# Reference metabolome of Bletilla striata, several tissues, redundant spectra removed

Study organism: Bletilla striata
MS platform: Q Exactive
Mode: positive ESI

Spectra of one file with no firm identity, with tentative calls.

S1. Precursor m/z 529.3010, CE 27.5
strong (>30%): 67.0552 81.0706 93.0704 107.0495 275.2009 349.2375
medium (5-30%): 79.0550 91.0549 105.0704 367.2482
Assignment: Precursor loses C6H10O5 to 367.2482, C6H12O6 to 349.2375. Main product ions: 349.2375 C21H33O4+, 275.2009 C18H27O2+, 107.0495 C7H7O+, 93.0704 C7H9+, 81.0706 C6H9+, 67.0552 C5H7+. Likely formula C27H44O10 ([M+H]+, ion C27H45O10+).

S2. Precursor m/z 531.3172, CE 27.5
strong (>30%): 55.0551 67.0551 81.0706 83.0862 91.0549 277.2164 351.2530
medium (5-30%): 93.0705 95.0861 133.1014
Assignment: Fragments: 351.2530 C21H35O4+, 277.2164 C18H29O2+, 83.0862 C6H11+, 81.0706 C6H9+, 67.0551 C5H7+, 55.0551 C4H7+. A weak lead: MGMG 18:3;O, C27H46O10, [M+H]+.

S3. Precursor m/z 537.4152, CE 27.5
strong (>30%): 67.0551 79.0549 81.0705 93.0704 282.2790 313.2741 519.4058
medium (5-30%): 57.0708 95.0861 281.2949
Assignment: Precursor loses H2O to 519.4058. Fragment formulas: 519.4058 C32H55O5+, 93.0704 C7H9+, 79.0549 C6H7+, 67.0551 C5H7+. Best ion formula, uncertain: C32H57O6+.

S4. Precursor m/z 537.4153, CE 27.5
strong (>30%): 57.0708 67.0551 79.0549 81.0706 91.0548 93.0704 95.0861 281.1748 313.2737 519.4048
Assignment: Fragments: 519.4048 C32H55O5+, 313.2737 C19H37O3+. Best ion formula, uncertain: C32H57O6+.

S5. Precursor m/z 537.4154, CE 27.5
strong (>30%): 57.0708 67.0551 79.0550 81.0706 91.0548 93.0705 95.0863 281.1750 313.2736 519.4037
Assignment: Peaks explained: 281.1750 C16H25O4+, 93.0705 C7H9+, 79.0550 C6H7+, 67.0551 C5H7+. Best ion formula, uncertain: C32H57O6+.

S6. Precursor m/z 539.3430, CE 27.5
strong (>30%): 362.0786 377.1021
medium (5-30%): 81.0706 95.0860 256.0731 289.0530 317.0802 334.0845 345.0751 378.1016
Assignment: Low-mass fragments fit 95.0860 C7H11+, 81.0706 C6H9+.

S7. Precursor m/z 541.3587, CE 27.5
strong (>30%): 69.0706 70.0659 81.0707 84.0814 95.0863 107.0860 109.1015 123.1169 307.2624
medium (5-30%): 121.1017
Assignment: Low-mass fragments fit 123.1169 C9H15+, 121.1017 C9H13+, 109.1015 C8H13+, 107.0860 C8H11+, 95.0863 C7H11+, 84.0814 C5H10N+, 69.0706 C5H9+. Often a marker: 84.0814 (lysine or pipecolate immonium); isomers are possible.

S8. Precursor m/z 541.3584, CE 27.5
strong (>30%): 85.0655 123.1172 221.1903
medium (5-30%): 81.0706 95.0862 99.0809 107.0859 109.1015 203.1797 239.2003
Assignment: Fragment formulas: 221.1903 C15H25O+, 123.1172 C9H15+, 85.0655 C5H9O+. Best ion formula, uncertain: C26H53O11+.

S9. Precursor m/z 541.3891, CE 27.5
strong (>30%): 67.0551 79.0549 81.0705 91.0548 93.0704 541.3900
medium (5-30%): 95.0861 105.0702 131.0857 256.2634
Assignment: Low-mass fragments fit 131.0857 C10H11+, 105.0702 C8H9+, 95.0861 C7H11+, 93.0704 C7H9+, 91.0548 C7H7+, 81.0705 C6H9+, 79.0549 C6H7+. Often a marker: 91.0548 (benzyl or tropylium); isomers are possible.

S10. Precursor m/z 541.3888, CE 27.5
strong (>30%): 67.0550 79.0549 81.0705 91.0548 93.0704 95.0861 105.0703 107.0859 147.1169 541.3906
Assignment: Fragment formulas: 93.0704 C7H9+, 91.0548 C7H7+, 79.0549 C6H7+, 67.0550 C5H7+. Best ion formula, uncertain: C34H53O5+.

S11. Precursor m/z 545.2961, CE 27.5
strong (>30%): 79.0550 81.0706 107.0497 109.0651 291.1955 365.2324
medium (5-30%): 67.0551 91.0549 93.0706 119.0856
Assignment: A weak lead: MGMG 18:4;O2, C27H44O11, [M+H]+.

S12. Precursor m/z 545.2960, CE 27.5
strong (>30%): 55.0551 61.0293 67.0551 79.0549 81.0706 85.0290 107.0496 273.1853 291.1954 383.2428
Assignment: Main product ions: 273.1853 C18H25O2+, 107.0496 C7H7O+, 85.0290 C4H5O2+, 81.0706 C6H9+, 79.0549 C6H7+, 61.0293 C2H5O2+. Composition C27H45O11+; not identified further.

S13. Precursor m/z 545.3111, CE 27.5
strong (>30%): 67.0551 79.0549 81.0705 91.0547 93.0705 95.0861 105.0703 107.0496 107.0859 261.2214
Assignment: Low-mass fragments fit 107.0859 C8H11+, 107.0496 C7H7O+, 105.0703 C8H9+, 95.0861 C7H11+, 93.0705 C7H9+, 91.0547 C7H7+, 81.0705 C6H9+, 79.0549 C6H7+. Often a marker: 91.0547 (benzyl or tropylium); isomers are possible.

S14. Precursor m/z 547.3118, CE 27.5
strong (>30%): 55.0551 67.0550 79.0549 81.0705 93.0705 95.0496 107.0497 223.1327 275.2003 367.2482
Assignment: Precursor loses C6H12O6 to 367.2482. Fragments: 367.2482 C21H35O5+, 95.0496 C6H7O+, 79.0549 C6H7+. Likely formula C27H46O11 ([M+H]+, ion C27H47O11+).

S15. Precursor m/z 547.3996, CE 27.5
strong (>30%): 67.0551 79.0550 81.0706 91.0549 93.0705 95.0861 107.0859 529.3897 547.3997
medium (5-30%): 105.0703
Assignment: Precursor loses H2O to 529.3897. Fragment formulas: 529.3897 C33H53O5+, 93.0705 C7H9+, 81.0706 C6H9+, 67.0551 C5H7+. Best ion formula, uncertain: C33H55O6+.

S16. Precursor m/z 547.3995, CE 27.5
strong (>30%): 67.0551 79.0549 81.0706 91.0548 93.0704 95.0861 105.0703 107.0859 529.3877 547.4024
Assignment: Main product ions: 81.0706 C6H9+, 67.0551 C5H7+. Best ion formula, uncertain: C33H55O6+.

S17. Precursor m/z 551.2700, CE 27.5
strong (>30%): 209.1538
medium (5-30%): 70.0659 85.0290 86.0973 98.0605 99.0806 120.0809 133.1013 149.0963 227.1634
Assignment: Low-mass fragments fit 149.0963 C10H13O+, 133.1013 C10H13+, 120.0809 C8H10N+, 99.0806 C6H11O+, 98.0605 C5H8NO+, 85.0290 C4H5O2+. Formula candidates: C38H35N2O2+ (score 0.10, explains 79%).

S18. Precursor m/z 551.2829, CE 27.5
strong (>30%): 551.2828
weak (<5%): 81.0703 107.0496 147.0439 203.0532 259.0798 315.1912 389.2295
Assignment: Peaks explained: 259.0798 C9H16NaO7+, 203.0532 C6H12NaO6+, 147.0439 C9H7O2+, 107.0496 C7H7O+, 81.0703 C6H9+. Likely formula C27H44O10 ([M+Na]+, ion C27H44NaO10+).
Structure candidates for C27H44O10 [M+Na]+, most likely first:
- CCC=CCC1C(=O)C=CC1CCCCCCCC(=O)OCC(O)COC1OC(CO)C(O)C(O)C1O, p=23%
- other, p=77%

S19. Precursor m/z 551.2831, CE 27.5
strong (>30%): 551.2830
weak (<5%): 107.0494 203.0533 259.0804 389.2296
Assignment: Assigned ions: 259.0804 C9H16NaO7+, 203.0533 C6H12NaO6+. Likely formula C27H44O10 ([M+Na]+, ion C27H44NaO10+).
Structure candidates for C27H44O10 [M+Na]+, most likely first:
- CCC=CCC1C(=O)C=CC1CCCCCCCC(=O)OCC(O)COC1OC(CO)C(O)C(O)C1O, p=24%
- other, p=76%

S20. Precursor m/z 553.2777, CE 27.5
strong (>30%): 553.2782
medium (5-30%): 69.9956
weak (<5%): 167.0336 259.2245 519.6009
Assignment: Best ion formula, uncertain: C30H42NaO8+.

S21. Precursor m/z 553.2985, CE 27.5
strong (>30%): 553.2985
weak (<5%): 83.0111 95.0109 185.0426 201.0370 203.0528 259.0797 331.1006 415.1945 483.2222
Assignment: Fragment formulas: 483.2222 C22H36NaO10+, 331.1006 C12H20NaO9+, 259.0797 C9H16NaO7+, 203.0528 C6H12NaO6+, 201.0370 C6H10NaO6+, 185.0426 C6H10NaO5+. A weak lead: MGMG 18:3;O, C27H46O10, [M+Na]+.

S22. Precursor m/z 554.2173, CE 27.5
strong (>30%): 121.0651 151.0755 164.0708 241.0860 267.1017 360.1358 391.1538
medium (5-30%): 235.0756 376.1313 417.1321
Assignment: Peaks explained: 267.1017 C17H15O3+, 241.0860 C15H13O3+, 121.0651 C8H9O+. Best ion formula, uncertain: C33H32NO7+.
Structure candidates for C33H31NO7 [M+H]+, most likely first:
- moupilonin, COc1cc(C2Oc3cc(OC)c4c(c3C2C(=O)NCCc2ccc(O)cc2)CCc2cc(O)ccc2-4)ccc1O, p=15%
- CC1=CC(=O)C2=C(C1=O)C(c1ccccc1OCCO)C1=CCC3C(=O)N(CCc4ccc(O)cc4)C(=O)C3C1C2, p=4%
- other, p=81%

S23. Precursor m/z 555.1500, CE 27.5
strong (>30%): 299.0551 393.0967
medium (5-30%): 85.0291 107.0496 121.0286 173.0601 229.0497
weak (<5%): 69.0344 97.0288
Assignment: Likely formula C28H26O12 ([M+H]+, ion C28H27O12+).

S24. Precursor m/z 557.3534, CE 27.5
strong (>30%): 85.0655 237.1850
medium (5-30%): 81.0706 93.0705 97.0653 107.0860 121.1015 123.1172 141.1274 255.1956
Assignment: Formula candidates: C26H53O12+ (score 0.83, explains 85%). If right, neutral C26H52O12, [M+H]+. Under C26H53O12+: peaks explained: 255.1956 C15H27O3+, 237.1850 C15H25O2+, 123.1172 C9H15+, 93.0705 C7H9+, 85.0655 C5H9O+, 81.0706 C6H9+.

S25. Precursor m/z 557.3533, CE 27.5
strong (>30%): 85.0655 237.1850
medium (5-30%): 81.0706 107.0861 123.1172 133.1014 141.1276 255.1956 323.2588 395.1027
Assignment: Low-mass fragments fit 141.1276 C9H17O+, 133.1014 C10H13+, 123.1172 C9H15+, 107.0861 C8H11+, 85.0655 C5H9O+, 81.0706 C6H9+.

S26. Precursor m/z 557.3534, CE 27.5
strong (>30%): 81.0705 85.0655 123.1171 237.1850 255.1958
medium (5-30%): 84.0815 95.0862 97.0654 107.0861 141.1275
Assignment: Low-mass fragments fit 141.1275 C9H17O+, 123.1171 C9H15+, 107.0861 C8H11+, 97.0654 C6H9O+, 95.0862 C7H11+, 85.0655 C5H9O+, 84.0815 C5H10N+, 81.0705 C6H9+. Often a marker: 84.0815 (lysine or pipecolate immonium); isomers are possible.

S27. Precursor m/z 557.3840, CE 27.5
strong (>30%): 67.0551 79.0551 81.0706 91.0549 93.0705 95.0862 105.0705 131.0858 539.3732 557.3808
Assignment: Low-mass fragments fit 131.0858 C10H11+, 105.0705 C8H9+, 95.0862 C7H11+, 93.0705 C7H9+, 91.0549 C7H7+, 81.0706 C6H9+. Often a marker: 91.0549 (benzyl or tropylium); isomers are possible.

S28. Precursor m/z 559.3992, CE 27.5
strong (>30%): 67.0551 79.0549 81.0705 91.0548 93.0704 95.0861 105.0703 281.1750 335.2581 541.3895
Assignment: Precursor loses H2O to 541.3895. Main product ions: 95.0861 C7H11+, 93.0704 C7H9+, 91.0548 C7H7+, 81.0705 C6H9+, 79.0549 C6H7+, 67.0551 C5H7+. Best ion formula, uncertain: C34H55O6+.

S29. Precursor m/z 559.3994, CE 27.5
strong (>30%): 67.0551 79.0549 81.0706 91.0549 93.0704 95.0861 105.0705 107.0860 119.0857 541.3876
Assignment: Best ion formula, uncertain: C34H55O6+.

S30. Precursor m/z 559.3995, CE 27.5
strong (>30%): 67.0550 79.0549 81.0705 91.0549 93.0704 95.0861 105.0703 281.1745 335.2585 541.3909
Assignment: Precursor loses H2O to 541.3909. Fragment formulas: 93.0704 C7H9+, 81.0705 C6H9+, 79.0549 C6H7+, 67.0550 C5H7+. Best ion formula, uncertain: C34H55O6+.

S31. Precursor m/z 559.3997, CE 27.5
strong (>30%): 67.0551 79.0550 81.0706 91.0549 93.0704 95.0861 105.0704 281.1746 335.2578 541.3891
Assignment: Peaks explained: 79.0550 C6H7+, 67.0551 C5H7+. Best ion formula, uncertain: C34H55O6+.

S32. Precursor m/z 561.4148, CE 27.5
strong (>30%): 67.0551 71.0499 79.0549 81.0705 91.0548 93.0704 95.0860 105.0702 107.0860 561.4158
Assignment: Main product ions: 93.0704 C7H9+, 91.0548 C7H7+, 81.0705 C6H9+, 79.0549 C6H7+, 71.0499 C4H7O+, 67.0551 C5H7+. Best ion formula, uncertain: C34H57O6+.

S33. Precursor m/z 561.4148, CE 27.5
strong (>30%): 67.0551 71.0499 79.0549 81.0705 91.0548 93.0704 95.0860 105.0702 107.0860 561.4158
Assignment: Main product ions: 93.0704 C7H9+, 91.0548 C7H7+, 81.0705 C6H9+, 79.0549 C6H7+, 71.0499 C4H7O+, 67.0551 C5H7+. Best ion formula, uncertain: C34H57O6+.

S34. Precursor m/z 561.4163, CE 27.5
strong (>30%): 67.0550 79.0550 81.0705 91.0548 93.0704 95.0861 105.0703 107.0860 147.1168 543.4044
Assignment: Fragment formulas: 93.0704 C7H9+, 81.0705 C6H9+. Best ion formula, uncertain: C34H57O6+.
